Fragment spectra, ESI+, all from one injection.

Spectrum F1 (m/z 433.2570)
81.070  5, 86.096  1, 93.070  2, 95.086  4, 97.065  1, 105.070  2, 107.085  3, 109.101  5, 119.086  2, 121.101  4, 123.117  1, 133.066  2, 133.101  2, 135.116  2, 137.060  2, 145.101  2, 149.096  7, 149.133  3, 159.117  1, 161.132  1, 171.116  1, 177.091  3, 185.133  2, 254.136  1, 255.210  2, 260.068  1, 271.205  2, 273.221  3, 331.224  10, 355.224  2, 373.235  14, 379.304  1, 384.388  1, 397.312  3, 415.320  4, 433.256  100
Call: Tentative composition C23H38NaO6+. Confidence 0.77. Eluted at 5.8 min.
Annotated peaks: 81.070: C6H9+; 93.070: C7H9+; 95.086: C7H11+; 97.065: C6H9O+; 105.070: C8H9+; 107.085: C8H11+; 109.101: C8H13+; 119.086: C9H11+; 123.117: C9H15+; 133.101: C10H13+; 137.060: C8H9O2+; 145.101: C11H13+; 149.096: C10H13O+; 149.133: C11H17+; 159.117: C12H15+; 161.132: C12H17+; 171.116: C13H15+; 177.091: C11H13O2+; 185.133: C14H17+; 255.210: C19H27+ (loss of C4H11NaO6); 271.205: C19H27O+ (loss of C4H11NaO5); 273.221: C19H29O+ (loss of C4H9NaO5); 331.224: C19H32NaO3+ (loss of C4H6O3); 355.224: C21H32NaO3+ (loss of C2H6O3); 373.235: C21H34NaO4+ (loss of C2H4O2); 433.256: precursor

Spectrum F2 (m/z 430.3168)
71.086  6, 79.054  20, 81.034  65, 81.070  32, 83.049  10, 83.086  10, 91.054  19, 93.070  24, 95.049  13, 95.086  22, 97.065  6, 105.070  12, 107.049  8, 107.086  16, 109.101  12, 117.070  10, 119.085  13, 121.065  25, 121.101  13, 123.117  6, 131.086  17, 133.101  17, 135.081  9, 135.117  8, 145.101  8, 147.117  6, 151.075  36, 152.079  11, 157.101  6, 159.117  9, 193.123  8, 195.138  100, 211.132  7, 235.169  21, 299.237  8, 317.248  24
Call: Ion C23H44NO6+, likely [M+NH4]+ of C23H40O6; structure open. Confidence 0.78. Eluted at 6.3 min.
Annotated peaks: 71.086: C5H11+; 79.054: C6H7+; 81.034: C5H5O+; 81.070: C6H9+; 83.049: C5H7O+; 83.086: C6H11+; 91.054: C7H7+; 93.070: C7H9+; 95.049: C6H7O+; 95.086: C7H11+; 97.065: C6H9O+; 105.070: C8H9+; 107.049: C7H7O+; 107.086: C8H11+; 109.101: C8H13+; 117.070: C9H9+; 119.085: C9H11+; 121.065: C8H9O+; 123.117: C9H15+; 131.086: C10H11+; 133.101: C10H13+; 135.081: C9H11O+; 145.101: C11H13+; 147.117: C11H15+; 151.075: C9H11O2+; 157.101: C12H13+; 159.117: C12H15+; 193.123: C12H17O2+; 195.138: C12H19O2+; 211.132: C12H19O3+; 235.169: C15H23O2+ (loss of C8H21NO4); 299.237: C21H31O+ (loss of C2H13NO5); 317.248: C21H33O2+ (loss of C2H11NO4)

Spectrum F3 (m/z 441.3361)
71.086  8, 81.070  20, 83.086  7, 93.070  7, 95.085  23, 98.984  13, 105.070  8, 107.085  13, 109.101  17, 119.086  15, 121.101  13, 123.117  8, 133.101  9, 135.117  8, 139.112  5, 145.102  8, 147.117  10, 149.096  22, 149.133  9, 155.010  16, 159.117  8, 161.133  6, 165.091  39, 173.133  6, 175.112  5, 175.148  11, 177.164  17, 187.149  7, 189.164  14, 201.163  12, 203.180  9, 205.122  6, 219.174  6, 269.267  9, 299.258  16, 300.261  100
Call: Ion formula C29H45O3+; adduct and structure open. Confidence 0.98. Eluted at 6.2 min.
Annotated peaks: 71.086: C5H11+; 81.070: C6H9+; 83.086: C6H11+; 93.070: C7H9+; 95.085: C7H11+; 105.070: C8H9+; 107.085: C8H11+; 109.101: C8H13+; 119.086: C9H11+; 123.117: C9H15+; 133.101: C10H13+; 139.112: C9H15O+; 145.102: C11H13+; 147.117: C11H15+; 149.096: C10H13O+; 149.133: C11H17+; 159.117: C12H15+; 161.133: C12H17+; 165.091: C10H13O2+; 173.133: C13H17+; 175.112: C12H15O+; 175.148: C13H19+; 177.164: C13H21+; 187.149: C14H19+; 189.164: C14H21+; 201.163: C15H21+; 203.180: C15H23+; 205.122: C13H17O2+; 219.174: C15H23O+; 299.258: C18H35O3+ (loss of C11H10)

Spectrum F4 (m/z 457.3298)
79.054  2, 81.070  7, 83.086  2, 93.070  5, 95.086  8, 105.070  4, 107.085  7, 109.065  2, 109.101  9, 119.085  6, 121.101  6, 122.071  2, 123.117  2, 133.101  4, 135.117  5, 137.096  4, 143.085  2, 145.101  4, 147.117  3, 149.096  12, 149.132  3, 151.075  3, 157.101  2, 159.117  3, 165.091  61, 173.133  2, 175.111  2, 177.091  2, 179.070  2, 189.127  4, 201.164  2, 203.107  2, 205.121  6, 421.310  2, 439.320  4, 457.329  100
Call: Ion C29H45O4+, likely [M+H]+ of C29H44O4; structure open. Confidence 0.76. Eluted at 5.8 min.
Annotated peaks: 81.070: C6H9+; 93.070: C7H9+; 95.086: C7H11+; 105.070: C8H9+; 107.085: C8H11+; 109.101: C8H13+; 119.085: C9H11+; 123.117: C9H15+; 133.101: C10H13+; 137.096: C9H13O+; 145.101: C11H13+; 147.117: C11H15+; 149.096: C10H13O+; 149.132: C11H17+; 151.075: C9H11O2+; 159.117: C12H15+; 165.091: C10H13O2+; 175.111: C12H15O+; 189.127: C13H17O+; 439.320: C29H43O3+ (loss of H2O); 457.329: precursor
Chance of each structure for C29H44O4 [M+H]+: CC(=CCCC(C)=CCCC1(C)CCc2c(C)c(O)c(C)c(C)c2O1)CCC=C(CO)CO (0.15); CC(=CCCC1(C)CCc2c(C)c(O)c(C)c(C)c2O1)CCC=C(C)CCCC(C)C(=O)O (in silico) (0.05); something else (0.80)

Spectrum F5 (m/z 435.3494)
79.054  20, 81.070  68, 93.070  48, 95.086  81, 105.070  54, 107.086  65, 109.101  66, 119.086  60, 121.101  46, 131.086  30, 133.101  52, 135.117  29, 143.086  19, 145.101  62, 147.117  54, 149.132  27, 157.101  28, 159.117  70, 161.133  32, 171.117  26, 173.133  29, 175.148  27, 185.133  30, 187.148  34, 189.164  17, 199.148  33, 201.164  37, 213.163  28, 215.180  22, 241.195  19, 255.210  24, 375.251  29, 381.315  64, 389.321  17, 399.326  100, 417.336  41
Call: [M+H-H2O]+ of C27H48O5; probably Latimerol, CC(CCCC(CO)CO)C1CCC2C3C(O)CC4CC(O)CCC4(C)C3CC(O)C12C or a near isomer. Class: Steroids and steroid derivatives. Confidence 0.82. Eluted at 5.7 min.
Annotated peaks: 79.054: C6H7+; 81.070: C6H9+; 93.070: C7H9+; 95.086: C7H11+; 105.070: C8H9+; 107.086: C8H11+; 109.101: C8H13+; 119.086: C9H11+; 131.086: C10H11+; 133.101: C10H13+; 143.086: C11H11+; 145.101: C11H13+; 147.117: C11H15+; 149.132: C11H17+; 157.101: C12H13+; 159.117: C12H15+; 161.133: C12H17+; 171.117: C13H15+; 173.133: C13H17+; 175.148: C13H19+; 185.133: C14H17+; 187.148: C14H19+; 189.164: C14H21+; 199.148: C15H19+; 201.164: C15H21+; 213.163: C16H21+; 215.180: C16H23+; 381.315: C27H41O+ (loss of 3 H2O); 399.326: C27H43O2+ (loss of 2 H2O); 417.336: C27H45O3+ (loss of H2O)

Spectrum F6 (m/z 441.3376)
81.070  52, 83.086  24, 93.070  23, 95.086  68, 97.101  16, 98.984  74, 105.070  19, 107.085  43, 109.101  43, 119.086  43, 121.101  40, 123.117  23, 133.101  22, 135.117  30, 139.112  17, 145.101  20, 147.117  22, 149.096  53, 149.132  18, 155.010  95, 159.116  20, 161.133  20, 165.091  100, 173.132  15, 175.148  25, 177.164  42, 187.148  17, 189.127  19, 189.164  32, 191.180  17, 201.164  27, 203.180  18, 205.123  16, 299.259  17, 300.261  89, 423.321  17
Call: Ion formula C29H45O3+; adduct and structure open. Class: Prenol lipids. A better scan would help confirm this. Confidence 0.90. Eluted at 6.2 min.
Annotated peaks: 81.070: C6H9+; 83.086: C6H11+; 93.070: C7H9+; 95.086: C7H11+; 97.101: C7H13+; 105.070: C8H9+; 107.085: C8H11+; 109.101: C8H13+; 119.086: C9H11+; 123.117: C9H15+; 133.101: C10H13+; 139.112: C9H15O+; 145.101: C11H13+; 147.117: C11H15+; 149.096: C10H13O+; 149.132: C11H17+; 159.116: C12H15+; 161.133: C12H17+; 165.091: C10H13O2+; 173.132: C13H17+; 175.148: C13H19+; 177.164: C13H21+; 187.148: C14H19+; 189.127: C13H17O+; 189.164: C14H21+; 191.180: C14H23+; 201.164: C15H21+; 203.180: C15H23+; 205.123: C13H17O2+; 299.259: C18H35O3+ (loss of C11H10)
Chance of each structure for C29H44O3 [M+H]+: Vatiquinone, CC(C)=CCCC(C)=CCCC(C)=CCCC(C)(O)CCC1=C(C)C(=O)C(C)=C(C)C1=O (0.33); 13'-hydroxy-alpha-tocotrienol, CC(=CCCC(C)=CCCC(C)=CCCC1(C)CCc2c(C)c(O)c(C)c(C)c2O1)CO (0.10); CC(C)=CCCC(C)=CCCC(C)=CCCC1(C)CCc2c(CO)c(O)c(C)c(C)c2O1 (0.05); something else (0.52)

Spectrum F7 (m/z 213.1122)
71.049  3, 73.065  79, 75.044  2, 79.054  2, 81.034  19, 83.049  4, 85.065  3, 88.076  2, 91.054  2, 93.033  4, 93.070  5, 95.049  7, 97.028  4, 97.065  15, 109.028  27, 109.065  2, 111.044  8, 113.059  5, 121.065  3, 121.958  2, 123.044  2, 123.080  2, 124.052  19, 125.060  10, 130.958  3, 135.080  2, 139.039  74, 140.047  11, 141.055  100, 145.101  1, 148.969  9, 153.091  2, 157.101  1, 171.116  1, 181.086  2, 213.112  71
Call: Ion C11H17O4+, likely [M+H]+ of C11H16O4; structure open. Confidence 0.83. Eluted at 6.3 min.
Annotated peaks: 73.065: C4H9O+ (loss of C7H8O3); 81.034: C5H5O+ (loss of C6H12O3); 83.049: C5H7O+ (loss of C6H10O3); 93.070: C7H9+ (loss of C4H8O4); 95.049: C6H7O+ (loss of C5H10O3); 97.028: C5H5O2+ (loss of C6H12O2); 97.065: C6H9O+ (loss of C5H8O3); 109.028: C6H5O2+ (loss of C5H12O2); 111.044: C6H7O2+ (loss of C5H10O2); 113.059: C6H9O2+ (loss of C5H8O2); 124.052: C7H8O2+•; 125.060: C7H9O2+ (loss of C4H8O2); 139.039: C7H7O3+ (loss of C4H10O); 140.047: C7H8O3+•; 141.055: C7H9O3+ (loss of C4H8O); 213.112: precursor

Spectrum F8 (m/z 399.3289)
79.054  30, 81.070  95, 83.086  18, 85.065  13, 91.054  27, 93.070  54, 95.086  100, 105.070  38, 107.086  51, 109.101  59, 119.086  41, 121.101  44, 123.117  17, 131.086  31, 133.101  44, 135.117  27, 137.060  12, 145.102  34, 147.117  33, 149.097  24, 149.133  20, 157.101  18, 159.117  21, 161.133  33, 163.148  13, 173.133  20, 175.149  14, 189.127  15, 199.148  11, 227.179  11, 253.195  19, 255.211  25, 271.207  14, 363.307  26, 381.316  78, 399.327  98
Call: Tentative composition C27H43O2+. Confidence 0.80. Eluted at 5.7 min.
Annotated peaks: 79.054: C6H7+; 81.070: C6H9+; 83.086: C6H11+; 85.065: C5H9O+; 91.054: C7H7+; 93.070: C7H9+; 95.086: C7H11+; 105.070: C8H9+; 107.086: C8H11+; 109.101: C8H13+; 119.086: C9H11+; 123.117: C9H15+; 131.086: C10H11+; 133.101: C10H13+; 137.060: C8H9O2+; 145.102: C11H13+; 147.117: C11H15+; 149.097: C10H13O+; 149.133: C11H17+; 157.101: C12H13+; 159.117: C12H15+; 161.133: C12H17+; 163.148: C12H19+; 173.133: C13H17+; 175.149: C13H19+; 189.127: C13H17O+; 199.148: C15H19+; 227.179: C17H23+ (loss of C10H20O2); 253.195: C19H25+ (loss of C8H18O2); 255.211: C19H27+ (loss of C8H16O2); 381.316: C27H41O+ (loss of H2O); 399.327: precursor

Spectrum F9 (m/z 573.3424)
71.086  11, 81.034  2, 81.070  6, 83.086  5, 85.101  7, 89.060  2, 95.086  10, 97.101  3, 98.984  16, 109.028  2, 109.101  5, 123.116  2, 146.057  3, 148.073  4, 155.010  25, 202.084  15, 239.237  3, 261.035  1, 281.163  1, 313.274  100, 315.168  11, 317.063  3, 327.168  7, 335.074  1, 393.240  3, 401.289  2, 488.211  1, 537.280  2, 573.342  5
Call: Fragments with one fitting formula: 109.101 C8H13+, 95.086 C7H11+, 85.101 C6H13+, 81.070 C6H9+, 71.086 C5H11+. Eluted at 6.5 min.

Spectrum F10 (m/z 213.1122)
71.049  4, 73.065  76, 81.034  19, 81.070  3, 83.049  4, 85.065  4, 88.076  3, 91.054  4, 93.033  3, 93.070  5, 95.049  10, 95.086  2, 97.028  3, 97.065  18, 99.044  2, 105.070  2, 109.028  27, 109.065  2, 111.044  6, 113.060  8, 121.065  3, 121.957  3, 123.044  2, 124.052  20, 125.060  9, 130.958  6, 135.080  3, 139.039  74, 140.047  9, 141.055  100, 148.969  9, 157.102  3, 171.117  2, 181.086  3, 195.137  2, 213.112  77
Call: Ion C11H17O4+, likely [M+H]+ of C11H16O4; structure open. Confidence 0.83. Eluted at 6.1 min.
Annotated peaks: 71.049: C4H7O+ (loss of C7H10O3); 73.065: C4H9O+ (loss of C7H8O3); 81.034: C5H5O+ (loss of C6H12O3); 85.065: C5H9O+ (loss of C6H8O3); 91.054: C7H7+ (loss of C4H10O4); 93.070: C7H9+ (loss of C4H8O4); 95.049: C6H7O+ (loss of C5H10O3); 97.065: C6H9O+ (loss of C5H8O3); 109.028: C6H5O2+ (loss of C5H12O2); 111.044: C6H7O2+ (loss of C5H10O2); 113.060: C6H9O2+ (loss of C5H8O2); 124.052: C7H8O2+•; 125.060: C7H9O2+ (loss of C4H8O2); 139.039: C7H7O3+ (loss of C4H10O); 141.055: C7H9O3+ (loss of C4H8O); 213.112: precursor

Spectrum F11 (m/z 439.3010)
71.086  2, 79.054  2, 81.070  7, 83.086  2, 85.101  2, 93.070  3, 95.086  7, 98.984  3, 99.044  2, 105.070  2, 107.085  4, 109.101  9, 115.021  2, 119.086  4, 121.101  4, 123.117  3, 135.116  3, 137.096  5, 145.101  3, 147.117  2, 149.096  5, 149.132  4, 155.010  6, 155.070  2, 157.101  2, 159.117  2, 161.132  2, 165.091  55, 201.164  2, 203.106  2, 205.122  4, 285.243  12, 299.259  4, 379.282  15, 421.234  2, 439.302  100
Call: Formula candidates: C22H48O4PS+, score 0.44. Fragments with one fitting formula: 165.091 C10H13O2+, 149.132 C11H17+, 149.096 C10H13O+, 137.096 C9H13O+, 123.117 C9H15+, 119.086 C9H11+, 109.101 C8H13+, 107.085 C8H11+, 95.086 C7H11+, 93.070 C7H9+, 81.070 C6H9+. Eluted at 5.8 min.

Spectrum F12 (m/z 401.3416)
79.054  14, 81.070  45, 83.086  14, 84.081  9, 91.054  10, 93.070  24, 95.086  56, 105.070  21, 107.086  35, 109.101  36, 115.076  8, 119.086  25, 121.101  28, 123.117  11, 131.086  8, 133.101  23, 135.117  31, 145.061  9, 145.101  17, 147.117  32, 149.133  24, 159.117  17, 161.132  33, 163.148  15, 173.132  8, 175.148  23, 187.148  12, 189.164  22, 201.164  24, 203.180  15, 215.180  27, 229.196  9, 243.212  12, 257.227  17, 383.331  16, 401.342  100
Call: Mass differences fit H2O to 383.331. Fragments with one fitting formula: 173.132 C13H17+, 163.148 C12H19+, 161.132 C12H17+, 159.117 C12H15+, 149.133 C11H17+, 147.117 C11H15+, 145.101 C11H13+, 145.061 C5H9N2O3+, 133.101 C10H13+, 131.086 C10H11+, 123.117 C9H15+, 119.086 C9H11+, 115.076 C6H11O2+, 109.101 C8H13+, 107.086 C8H11+, 105.070 C8H9+, 95.086 C7H11+, 93.070 C7H9+, 91.054 C7H7+, 84.081 C5H10N+, 83.086 C6H11+, 81.070 C6H9+, 79.054 C6H7+. Often a marker: 91.054 (benzyl or tropylium), 84.081 (lysine or pipecolate immonium); isomers are possible. Eluted at 6.5 min.

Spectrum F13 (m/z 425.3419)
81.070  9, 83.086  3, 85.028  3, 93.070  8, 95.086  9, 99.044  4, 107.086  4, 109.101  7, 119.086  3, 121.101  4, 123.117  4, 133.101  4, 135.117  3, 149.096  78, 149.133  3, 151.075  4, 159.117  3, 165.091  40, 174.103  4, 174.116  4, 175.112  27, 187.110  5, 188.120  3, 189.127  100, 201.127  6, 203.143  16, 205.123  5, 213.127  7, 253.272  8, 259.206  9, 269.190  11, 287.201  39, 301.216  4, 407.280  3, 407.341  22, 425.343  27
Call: [M+H]+ of C29H44O2; a weak lead is alpha-Tocotrienol, CC(C)=CCCC(C)=CCCC(C)=CCCC1(C)CCc2c(C)c(O)c(C)c(C)c2O1 or something close to it. Class: Prenol lipids. Confidence 0.51. Eluted at 6.3 min.
Annotated peaks: 81.070: C6H9+; 93.070: C7H9+; 95.086: C7H11+; 99.044: C5H7O2+; 107.086: C8H11+; 109.101: C8H13+; 123.117: C9H15+; 149.096: C10H13O+; 165.091: C10H13O2+; 175.112: C12H15O+; 189.127: C13H17O+; 201.127: C14H17O+; 203.143: C14H19O+; 205.123: C13H17O2+; 213.127: C15H17O+; 259.206: C18H27O+ (loss of C11H18O); 269.190: C19H25O+ (loss of C10H20O); 287.201: C19H27O2+ (loss of C10H18); 425.343: precursor
Chance of each structure for C29H44O2 [M+H]+: alpha-Tocotrienol, CC(C)=CCCC(C)=CCCC(C)=CCCC1(C)CCc2c(C)c(O)c(C)c(C)c2O1 (0.24); CC(=CCCC(C)=CCCC(C)=CCCC1(C)CCc2c(C)cc(C)c(C)c2O1)CO (in silico) (0.10); something else (0.66)

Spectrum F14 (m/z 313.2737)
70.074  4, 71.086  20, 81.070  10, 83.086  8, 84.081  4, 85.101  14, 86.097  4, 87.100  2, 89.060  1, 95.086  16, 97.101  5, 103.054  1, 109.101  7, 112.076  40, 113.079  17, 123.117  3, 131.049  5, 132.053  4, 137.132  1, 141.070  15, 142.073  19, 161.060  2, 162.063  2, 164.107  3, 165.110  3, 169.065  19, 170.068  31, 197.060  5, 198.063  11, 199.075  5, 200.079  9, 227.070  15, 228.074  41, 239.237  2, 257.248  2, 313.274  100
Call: Ion formula C19H37O3+; adduct and structure open. A better scan would help confirm this. Eluted at 6.7 min.

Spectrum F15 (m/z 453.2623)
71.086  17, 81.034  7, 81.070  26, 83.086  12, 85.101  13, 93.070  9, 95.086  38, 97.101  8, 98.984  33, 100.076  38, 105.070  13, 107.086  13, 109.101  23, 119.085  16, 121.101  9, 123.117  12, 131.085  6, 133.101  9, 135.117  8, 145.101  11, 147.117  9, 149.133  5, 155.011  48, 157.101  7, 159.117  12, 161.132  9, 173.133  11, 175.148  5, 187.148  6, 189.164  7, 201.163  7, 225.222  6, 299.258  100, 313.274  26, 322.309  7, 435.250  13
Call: Tentative composition C21H42O8P+. A better scan would help confirm this. Confidence 0.68. Eluted at 6.7 min.
Annotated peaks: 71.086: C5H11+; 81.034: C5H5O+; 81.070: C6H9+; 83.086: C6H11+; 85.101: C6H13+; 93.070: C7H9+; 95.086: C7H11+; 97.101: C7H13+; 98.984: H4O4P+; 105.070: C8H9+; 107.086: C8H11+; 109.101: C8H13+; 119.085: C9H11+; 123.117: C9H15+; 131.085: C10H11+; 133.101: C10H13+; 145.101: C11H13+; 147.117: C11H15+; 149.133: C11H17+; 155.011: C3H8O5P+; 157.101: C12H13+; 159.117: C12H15+; 161.132: C12H17+; 173.133: C13H17+; 175.148: C13H19+; 187.148: C14H19+; 189.164: C14H21+; 201.163: C15H21+; 225.222: C15H29O+; 299.258: C18H35O3+ (loss of C3H7O5P); 313.274: C19H37O3+ (loss of C2H5O5P); 435.250: C21H40O7P+ (loss of H2O)

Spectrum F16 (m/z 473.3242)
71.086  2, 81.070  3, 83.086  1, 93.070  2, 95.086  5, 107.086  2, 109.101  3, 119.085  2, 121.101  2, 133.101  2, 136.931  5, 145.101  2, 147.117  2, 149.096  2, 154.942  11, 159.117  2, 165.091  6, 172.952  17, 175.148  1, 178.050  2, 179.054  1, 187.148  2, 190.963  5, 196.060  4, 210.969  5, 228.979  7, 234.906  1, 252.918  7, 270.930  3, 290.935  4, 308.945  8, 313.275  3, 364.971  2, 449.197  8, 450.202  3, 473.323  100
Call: Ion formula C27H46NaO5+; adduct and structure open. Another ion of the same compound would help confirm this. Eluted at 6.7 min.

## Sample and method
The study covers: Homo sapiens, Solanum lycopersicum
Mass spectrometer: Q Exactive
Study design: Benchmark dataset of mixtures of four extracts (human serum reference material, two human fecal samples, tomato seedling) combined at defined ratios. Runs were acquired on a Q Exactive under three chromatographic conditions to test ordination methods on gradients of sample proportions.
Group: mixture percent fecal 1_fecal 2_tomato_serum: 50_50_0_0
Method: C18-polar chromatography, positive mode, Q Exactive
Material: mixture of extracts
Extract: 70/30 methanol/water, SPE
Dataset: Gradient benchmark dataset for ordination methods (q-Orbitrap data only)
